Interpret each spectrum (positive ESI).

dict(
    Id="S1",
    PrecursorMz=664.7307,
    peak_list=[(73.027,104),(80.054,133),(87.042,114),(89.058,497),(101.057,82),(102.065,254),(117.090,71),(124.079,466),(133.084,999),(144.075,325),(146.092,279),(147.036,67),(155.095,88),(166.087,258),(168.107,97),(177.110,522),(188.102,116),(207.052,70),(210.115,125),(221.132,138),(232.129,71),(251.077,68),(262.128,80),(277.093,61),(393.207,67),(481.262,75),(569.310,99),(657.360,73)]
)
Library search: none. Formula: undetermined. Fragments with one fitting formula: 89.058 C4H9O2+, 87.042 C4H7O2+, 73.027 C3H5O2+. Often a marker: 89.058 (polyethylene glycol unit); isomers are possible. RT 5.3 min.

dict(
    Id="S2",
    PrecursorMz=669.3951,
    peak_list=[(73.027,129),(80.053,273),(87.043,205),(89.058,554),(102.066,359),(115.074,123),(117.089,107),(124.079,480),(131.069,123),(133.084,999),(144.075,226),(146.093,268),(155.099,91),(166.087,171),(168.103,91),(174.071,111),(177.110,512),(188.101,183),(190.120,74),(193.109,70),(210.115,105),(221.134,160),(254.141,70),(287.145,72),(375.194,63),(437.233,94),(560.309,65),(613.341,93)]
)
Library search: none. Formula: undetermined. Fragments with one fitting formula: 89.058 C4H9O2+, 87.043 C4H7O2+, 73.027 C3H5O2+. Often a marker: 89.058 (polyethylene glycol unit); isomers are possible. RT 5.3 min.

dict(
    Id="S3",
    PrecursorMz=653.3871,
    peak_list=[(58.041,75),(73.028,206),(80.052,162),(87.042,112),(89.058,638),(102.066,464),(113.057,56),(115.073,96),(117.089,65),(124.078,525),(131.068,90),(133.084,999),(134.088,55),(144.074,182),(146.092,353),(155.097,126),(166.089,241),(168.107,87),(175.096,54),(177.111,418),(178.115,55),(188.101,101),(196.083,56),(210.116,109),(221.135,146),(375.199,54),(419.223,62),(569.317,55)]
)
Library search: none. Formula: undetermined. Fragments with one fitting formula: 144.074 C5H10N3O2+, 89.058 C4H9O2+, 87.042 C4H7O2+, 73.028 C3H5O2+. Often a marker: 89.058 (polyethylene glycol unit); isomers are possible. RT 5.3 min.

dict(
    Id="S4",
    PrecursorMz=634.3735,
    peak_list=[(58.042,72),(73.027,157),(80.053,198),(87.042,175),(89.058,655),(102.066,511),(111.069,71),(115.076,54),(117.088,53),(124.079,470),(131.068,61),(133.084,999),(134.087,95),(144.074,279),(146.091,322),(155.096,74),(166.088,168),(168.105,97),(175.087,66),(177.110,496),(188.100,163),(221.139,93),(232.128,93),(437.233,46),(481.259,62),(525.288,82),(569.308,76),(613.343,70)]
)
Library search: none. Formula: undetermined. Fragments with one fitting formula: 144.074 C5H10N3O2+, 115.076 C6H11O2+, 89.058 C4H9O2+, 87.042 C4H7O2+, 73.027 C3H5O2+. Often a marker: 89.058 (polyethylene glycol unit); isomers are possible. RT 5.3 min.

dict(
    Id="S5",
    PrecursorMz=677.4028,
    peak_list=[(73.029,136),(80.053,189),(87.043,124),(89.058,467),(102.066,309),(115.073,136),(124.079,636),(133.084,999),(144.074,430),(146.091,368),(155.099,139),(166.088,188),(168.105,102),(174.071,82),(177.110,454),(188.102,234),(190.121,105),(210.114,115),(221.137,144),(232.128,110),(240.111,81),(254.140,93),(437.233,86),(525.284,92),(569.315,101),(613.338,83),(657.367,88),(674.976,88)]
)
Tentative composition C32H53N8O8+. The call may need more than this one scan. Confidence 0.55. RT 5.3 min.
Peak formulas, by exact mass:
m/z 73.029 C3H5O2+
m/z 87.043 C4H7O2+
m/z 102.066 C3H8N3O+
m/z 115.073 C6H11O2+
m/z 144.074 C5H10N3O2+
m/z 146.091 C5H12N3O2+
m/z 188.102 C7H14N3O3+
m/z 190.121 C12H16NO+
m/z 240.111 C14H14N3O+
m/z 525.284 C25H41N4O8+
m/z 613.338 C30H45N8O6+ loss of C2H8O2

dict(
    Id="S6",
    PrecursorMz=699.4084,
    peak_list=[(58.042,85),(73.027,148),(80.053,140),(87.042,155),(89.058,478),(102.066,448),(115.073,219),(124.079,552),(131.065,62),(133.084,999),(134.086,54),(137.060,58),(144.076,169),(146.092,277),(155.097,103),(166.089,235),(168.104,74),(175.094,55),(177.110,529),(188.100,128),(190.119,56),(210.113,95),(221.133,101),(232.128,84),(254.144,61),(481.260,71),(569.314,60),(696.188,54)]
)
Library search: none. Formula: undetermined. Fragments with one fitting formula: 89.058 C4H9O2+, 87.042 C4H7O2+, 73.027 C3H5O2+. Often a marker: 89.058 (polyethylene glycol unit); isomers are possible. RT 5.3 min.

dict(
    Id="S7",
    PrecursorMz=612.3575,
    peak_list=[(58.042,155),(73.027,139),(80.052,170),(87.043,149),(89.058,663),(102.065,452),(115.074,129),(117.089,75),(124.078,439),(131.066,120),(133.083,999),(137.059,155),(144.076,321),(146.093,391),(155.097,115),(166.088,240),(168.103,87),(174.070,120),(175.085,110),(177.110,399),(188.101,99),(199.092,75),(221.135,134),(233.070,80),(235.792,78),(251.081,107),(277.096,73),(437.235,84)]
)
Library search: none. Formula: undetermined. Fragments with one fitting formula: 89.058 C4H9O2+, 87.043 C4H7O2+, 73.027 C3H5O2+. Often a marker: 89.058 (polyethylene glycol unit); isomers are possible. RT 5.4 min.

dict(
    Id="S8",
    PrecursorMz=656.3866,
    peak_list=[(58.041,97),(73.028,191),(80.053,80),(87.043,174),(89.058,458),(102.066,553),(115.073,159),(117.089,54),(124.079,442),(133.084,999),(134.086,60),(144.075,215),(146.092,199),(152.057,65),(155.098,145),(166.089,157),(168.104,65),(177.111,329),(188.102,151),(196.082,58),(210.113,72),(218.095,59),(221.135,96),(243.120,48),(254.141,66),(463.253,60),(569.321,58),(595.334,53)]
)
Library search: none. Formula: undetermined. Fragments with one fitting formula: 89.058 C4H9O2+, 87.043 C4H7O2+, 73.028 C3H5O2+. Often a marker: 89.058 (polyethylene glycol unit); isomers are possible. RT 5.4 min.

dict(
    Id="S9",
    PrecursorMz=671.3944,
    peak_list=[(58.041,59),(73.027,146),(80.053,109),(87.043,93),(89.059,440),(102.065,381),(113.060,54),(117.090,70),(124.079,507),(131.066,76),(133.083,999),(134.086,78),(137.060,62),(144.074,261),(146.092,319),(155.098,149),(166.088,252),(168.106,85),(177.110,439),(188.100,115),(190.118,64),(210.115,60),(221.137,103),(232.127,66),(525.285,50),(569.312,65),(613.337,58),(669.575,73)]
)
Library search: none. Formula: undetermined. Fragments with one fitting formula: 144.074 C5H10N3O2+, 113.060 C6H9O2+, 89.059 C4H9O2+, 87.043 C4H7O2+, 73.027 C3H5O2+. Often a marker: 89.059 (polyethylene glycol unit); isomers are possible. RT 5.2 min.

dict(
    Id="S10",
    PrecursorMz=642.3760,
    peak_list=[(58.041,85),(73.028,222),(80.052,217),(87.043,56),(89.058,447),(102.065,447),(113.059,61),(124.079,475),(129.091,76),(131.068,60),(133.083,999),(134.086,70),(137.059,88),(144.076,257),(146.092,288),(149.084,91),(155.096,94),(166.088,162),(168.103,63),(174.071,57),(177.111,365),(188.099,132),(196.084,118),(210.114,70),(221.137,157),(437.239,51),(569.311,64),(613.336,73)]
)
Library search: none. Formula: undetermined. Fragments with one fitting formula: 129.091 C7H13O2+, 89.058 C4H9O2+, 87.043 C4H7O2+, 73.028 C3H5O2+. Often a marker: 89.058 (polyethylene glycol unit); isomers are possible. RT 5.4 min.

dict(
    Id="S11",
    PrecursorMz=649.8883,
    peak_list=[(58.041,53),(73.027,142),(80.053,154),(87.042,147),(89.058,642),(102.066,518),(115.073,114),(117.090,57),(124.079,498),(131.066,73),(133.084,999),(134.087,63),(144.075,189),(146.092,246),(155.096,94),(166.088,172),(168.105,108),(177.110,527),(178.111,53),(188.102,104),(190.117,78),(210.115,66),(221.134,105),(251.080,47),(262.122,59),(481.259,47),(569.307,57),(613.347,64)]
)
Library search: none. Formula: undetermined. Fragments with one fitting formula: 89.058 C4H9O2+, 73.027 C3H5O2+. Often a marker: 89.058 (polyethylene glycol unit); isomers are possible. RT 5.3 min.

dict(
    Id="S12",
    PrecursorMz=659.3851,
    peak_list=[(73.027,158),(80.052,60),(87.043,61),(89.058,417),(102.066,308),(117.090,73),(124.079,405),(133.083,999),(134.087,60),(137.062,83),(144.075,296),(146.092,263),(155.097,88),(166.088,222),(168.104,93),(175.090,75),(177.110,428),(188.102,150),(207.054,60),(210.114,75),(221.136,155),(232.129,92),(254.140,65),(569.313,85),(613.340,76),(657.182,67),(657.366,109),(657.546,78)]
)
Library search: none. Formula: undetermined. Fragments with one fitting formula: 89.058 C4H9O2+, 87.043 C4H7O2+, 73.027 C3H5O2+. Often a marker: 89.058 (polyethylene glycol unit); isomers are possible. RT 5.3 min.

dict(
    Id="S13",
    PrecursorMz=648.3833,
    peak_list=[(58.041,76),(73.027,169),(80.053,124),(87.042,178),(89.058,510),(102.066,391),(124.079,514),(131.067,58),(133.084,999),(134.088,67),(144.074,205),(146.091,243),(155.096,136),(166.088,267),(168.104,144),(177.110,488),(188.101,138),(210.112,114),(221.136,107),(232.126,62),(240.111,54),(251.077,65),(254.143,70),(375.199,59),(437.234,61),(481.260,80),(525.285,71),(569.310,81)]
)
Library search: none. Formula: undetermined. Fragments with one fitting formula: 144.074 C5H10N3O2+, 89.058 C4H9O2+, 87.042 C4H7O2+, 73.027 C3H5O2+. Often a marker: 89.058 (polyethylene glycol unit); isomers are possible. RT 5.2 min.

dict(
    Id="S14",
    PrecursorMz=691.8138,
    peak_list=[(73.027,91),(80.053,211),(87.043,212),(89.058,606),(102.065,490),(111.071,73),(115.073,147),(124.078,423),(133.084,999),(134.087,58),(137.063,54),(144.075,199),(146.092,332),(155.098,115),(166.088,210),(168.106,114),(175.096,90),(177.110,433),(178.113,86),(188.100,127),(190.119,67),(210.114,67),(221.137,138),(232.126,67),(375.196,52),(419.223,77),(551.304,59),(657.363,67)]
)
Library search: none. Formula: undetermined. Fragments with one fitting formula: 89.058 C4H9O2+, 87.043 C4H7O2+, 73.027 C3H5O2+. Often a marker: 89.058 (polyethylene glycol unit); isomers are possible. RT 5.4 min.

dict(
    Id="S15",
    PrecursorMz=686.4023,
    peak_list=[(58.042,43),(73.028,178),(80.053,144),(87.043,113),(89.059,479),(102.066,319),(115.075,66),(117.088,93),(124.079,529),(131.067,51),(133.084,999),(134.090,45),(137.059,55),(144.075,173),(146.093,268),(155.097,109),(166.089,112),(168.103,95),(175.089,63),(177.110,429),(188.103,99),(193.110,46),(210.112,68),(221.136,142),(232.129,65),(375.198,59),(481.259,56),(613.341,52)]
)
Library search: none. Formula: undetermined. Fragments with one fitting formula: 89.059 C4H9O2+, 87.043 C4H7O2+, 73.028 C3H5O2+. Often a marker: 89.059 (polyethylene glycol unit); isomers are possible. RT 5.2 min.

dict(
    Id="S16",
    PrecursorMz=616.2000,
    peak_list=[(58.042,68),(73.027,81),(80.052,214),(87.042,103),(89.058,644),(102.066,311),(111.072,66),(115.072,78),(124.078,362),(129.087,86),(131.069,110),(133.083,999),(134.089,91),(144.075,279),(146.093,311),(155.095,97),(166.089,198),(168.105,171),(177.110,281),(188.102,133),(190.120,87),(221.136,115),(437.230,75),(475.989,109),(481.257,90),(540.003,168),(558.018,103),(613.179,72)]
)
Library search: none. Formula: undetermined. Fragments with one fitting formula: 89.058 C4H9O2+, 73.027 C3H5O2+. Often a marker: 89.058 (polyethylene glycol unit); isomers are possible. RT 5.4 min.

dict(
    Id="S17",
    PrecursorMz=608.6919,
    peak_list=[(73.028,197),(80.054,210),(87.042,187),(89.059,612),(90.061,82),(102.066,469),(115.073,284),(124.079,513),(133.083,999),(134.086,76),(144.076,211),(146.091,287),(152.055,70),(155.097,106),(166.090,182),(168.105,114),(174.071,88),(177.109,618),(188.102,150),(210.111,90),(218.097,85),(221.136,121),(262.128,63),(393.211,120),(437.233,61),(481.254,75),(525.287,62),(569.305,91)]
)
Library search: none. Formula: undetermined. Fragments with one fitting formula: 89.059 C4H9O2+, 87.042 C4H7O2+, 73.028 C3H5O2+. Often a marker: 89.059 (polyethylene glycol unit); isomers are possible. RT 5.3 min.

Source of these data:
Source: Homo sapiens
Acquired on: impact
Treatment: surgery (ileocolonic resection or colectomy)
Material: feces
Clinical group: ulcerative colitis
Title: SEED Grants - IBD Fecal
Keywords: GNPS, IBD, Fecal, Metabolomics
Repository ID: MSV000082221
